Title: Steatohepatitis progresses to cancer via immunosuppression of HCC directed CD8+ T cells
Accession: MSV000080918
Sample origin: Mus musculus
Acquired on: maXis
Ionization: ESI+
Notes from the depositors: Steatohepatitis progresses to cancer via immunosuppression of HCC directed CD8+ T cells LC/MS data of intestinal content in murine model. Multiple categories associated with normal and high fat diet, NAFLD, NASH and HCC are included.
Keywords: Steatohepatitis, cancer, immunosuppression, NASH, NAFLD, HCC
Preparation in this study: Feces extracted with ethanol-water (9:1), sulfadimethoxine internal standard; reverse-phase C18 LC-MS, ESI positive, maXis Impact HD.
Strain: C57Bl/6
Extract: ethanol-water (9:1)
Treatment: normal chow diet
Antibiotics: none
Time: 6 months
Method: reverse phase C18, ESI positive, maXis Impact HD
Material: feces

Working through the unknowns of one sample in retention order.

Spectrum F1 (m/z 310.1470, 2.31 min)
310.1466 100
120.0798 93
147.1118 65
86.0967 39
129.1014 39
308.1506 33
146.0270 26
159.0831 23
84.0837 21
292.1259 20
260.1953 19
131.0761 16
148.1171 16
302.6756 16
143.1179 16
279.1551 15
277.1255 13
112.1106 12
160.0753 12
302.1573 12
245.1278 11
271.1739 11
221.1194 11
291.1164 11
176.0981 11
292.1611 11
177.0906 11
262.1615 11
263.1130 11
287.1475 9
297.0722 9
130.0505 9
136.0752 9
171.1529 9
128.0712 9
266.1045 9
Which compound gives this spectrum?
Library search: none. No formula scored well. Fragments with one fitting formula: 112.1106 C7H14N+, 86.0967 C5H12N+. Often a marker: 86.0967 (leucine or isoleucine immonium); isomers are possible.

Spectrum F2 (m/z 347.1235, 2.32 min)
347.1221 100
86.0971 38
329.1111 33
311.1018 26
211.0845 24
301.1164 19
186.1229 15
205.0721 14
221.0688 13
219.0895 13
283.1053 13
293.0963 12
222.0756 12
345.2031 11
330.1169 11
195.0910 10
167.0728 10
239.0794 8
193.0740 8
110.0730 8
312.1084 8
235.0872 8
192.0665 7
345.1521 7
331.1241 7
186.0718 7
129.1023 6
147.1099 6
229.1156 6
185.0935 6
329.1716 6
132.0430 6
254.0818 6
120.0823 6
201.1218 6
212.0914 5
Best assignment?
Ion formula probably C17H19N2O6+.
Assigned peaks: m/z 86.0971 C5H12N+; m/z 129.1023 C6H13N2O+; m/z 132.0430 C8H6NO+; m/z 185.0935 C13H13O+ loss of C4H6N2O5; m/z 193.0740 C13H9N2+ loss of C4H10O6; m/z 195.0910 C13H11N2+ loss of C4H8O6; m/z 211.0845 C13H11N2O+ loss of C4H8O5; m/z 212.0914 C10H14NO4+ loss of C7H5NO2; m/z 219.0895 C15H11N2+ loss of C2H8O6; m/z 221.0688 C14H9N2O+ loss of C3H10O5; m/z 222.0756 C11H12NO4+ loss of C6H7NO2; m/z 235.0872 C15H11N2O+ loss of C2H8O5; m/z 239.0794 C14H11N2O2+ loss of C3H8O4; m/z 254.0818 C15H12NO3+ loss of C2H7NO3; m/z 283.1053 C16H15N2O3+ loss of CH2O2 + H2O; m/z 301.1164 C16H17N2O4+ loss of CH2O2; m/z 311.1018 C17H15N2O4+ loss of 2 H2O; m/z 329.1111 C17H17N2O5+ loss of H2O; m/z 347.1221 C17H19N2O6+ precursor
Possible structures for C17H18N2O6 [M+H]+ (probability): Nifedipine, COC(=O)C1=C(C)NC(C)=C(C(=O)OC)C1c1ccccc1[N+](=O)[O-] (26%); other (74%)

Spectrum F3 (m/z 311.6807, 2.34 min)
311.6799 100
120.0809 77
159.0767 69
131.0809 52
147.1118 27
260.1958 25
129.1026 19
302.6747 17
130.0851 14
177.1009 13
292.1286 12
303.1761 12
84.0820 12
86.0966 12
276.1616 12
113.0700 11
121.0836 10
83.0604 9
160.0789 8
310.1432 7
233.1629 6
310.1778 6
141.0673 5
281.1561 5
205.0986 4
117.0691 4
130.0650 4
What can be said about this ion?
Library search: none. No formula scored well. Fragments with one fitting formula: 86.0966 C5H12N+, 84.0820 C5H10N+. Often a marker: 86.0966 (leucine or isoleucine immonium), 84.0820 (lysine or pipecolate immonium); isomers are possible.
